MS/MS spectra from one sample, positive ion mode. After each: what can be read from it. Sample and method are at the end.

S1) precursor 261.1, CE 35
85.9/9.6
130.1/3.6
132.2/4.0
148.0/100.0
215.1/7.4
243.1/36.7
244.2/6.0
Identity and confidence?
Tentative composition C11H21N2O5+. This spectrum alone may not be enough to confirm it. RT = 20.1 min

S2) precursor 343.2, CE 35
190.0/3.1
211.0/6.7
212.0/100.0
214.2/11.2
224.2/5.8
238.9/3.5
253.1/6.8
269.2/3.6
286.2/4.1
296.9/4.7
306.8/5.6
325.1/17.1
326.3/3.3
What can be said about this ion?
Tentative composition C15H27N4O5+. This spectrum alone may not be enough to confirm it. RT = 20.6 min

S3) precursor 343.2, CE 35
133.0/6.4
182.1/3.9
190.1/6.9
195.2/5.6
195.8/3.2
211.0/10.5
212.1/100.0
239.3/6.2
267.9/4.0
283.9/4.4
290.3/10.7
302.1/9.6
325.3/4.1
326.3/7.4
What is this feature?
Tentative composition C15H27N4O5+. This spectrum alone may not be enough to confirm it. Estimated probability 0.61. RT = 20.6 min

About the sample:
Listed for the study as a whole: food metagenome, blank sample
MS platform: LTQ-FT (Thermo Fisher Scientific)
This injection: organism: food metagenome; food: Cheese (Parmesan)
Dataset: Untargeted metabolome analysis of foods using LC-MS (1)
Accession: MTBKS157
